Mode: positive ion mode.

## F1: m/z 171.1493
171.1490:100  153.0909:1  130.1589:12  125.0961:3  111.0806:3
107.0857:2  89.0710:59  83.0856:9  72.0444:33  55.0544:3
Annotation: Tentatively 3-Cyclohexyl-1,1-dimethylurea, CN(C)C(=O)NC1CCCCC1 (C9H18N2O, [M+H]+). (p = 0.53). Retention 271 s.
Structure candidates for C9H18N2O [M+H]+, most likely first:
  3-Cyclohexyl-1,1-dimethylurea, CN(C)C(=O)NC1CCCCC1, p=0.53
  something else, p=0.47
Annotated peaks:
  55.0544 C4H7+
  72.0444 C3H6NO+
  83.0856 C6H11+
  89.0710 C3H9N2O+
  111.0806 C7H11O+
  125.0961 C8H13O+
  171.1490 precursor

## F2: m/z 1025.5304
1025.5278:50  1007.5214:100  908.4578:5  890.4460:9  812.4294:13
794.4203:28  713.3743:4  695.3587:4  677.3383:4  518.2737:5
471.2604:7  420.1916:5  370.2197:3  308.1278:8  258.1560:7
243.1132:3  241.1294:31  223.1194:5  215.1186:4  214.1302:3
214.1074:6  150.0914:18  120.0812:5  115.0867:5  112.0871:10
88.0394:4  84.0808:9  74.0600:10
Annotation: Best ion formula, uncertain: C49H73N10O14+. This ion alone may not settle the call. (p = 0.54). Retention 271 s.
Annotated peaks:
  74.0600 C3H8NO+
  84.0808 C5H10N+
  112.0871 C5H10N3+
  115.0867 C5H11N2O+
  120.0812 C8H10N+
  150.0914 C9H12NO+
  214.1074 C10H16NO4+
  223.1194 C10H15N4O2+
  241.1294 C10H17N4O3+
  258.1560 C10H20N5O3+
  1007.5214 C49H71N10O13+
  1025.5278 precursor

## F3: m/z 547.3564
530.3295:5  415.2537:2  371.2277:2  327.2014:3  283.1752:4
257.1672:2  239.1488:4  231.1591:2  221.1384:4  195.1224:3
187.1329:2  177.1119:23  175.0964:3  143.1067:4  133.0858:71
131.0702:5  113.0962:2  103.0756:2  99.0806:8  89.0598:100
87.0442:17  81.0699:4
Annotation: Small ions: 133.0858 C6H13O3+, 99.0806 C6H11O+, 89.0598 C4H9O2+, 87.0442 C4H7O2+. Commonly read as 133.0858 (polyethylene glycol unit), 89.0598 (polyethylene glycol unit), though other structures fit. Retention 271 s.

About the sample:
Source given for the study: Cyanobacteria
MS platform: Q Exactive
Preparation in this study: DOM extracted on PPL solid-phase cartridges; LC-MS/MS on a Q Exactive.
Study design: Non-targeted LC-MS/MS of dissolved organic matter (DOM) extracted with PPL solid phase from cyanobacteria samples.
Material: dissolved organic matter PPL extract
Extract: PPL solid phase extraction
Title: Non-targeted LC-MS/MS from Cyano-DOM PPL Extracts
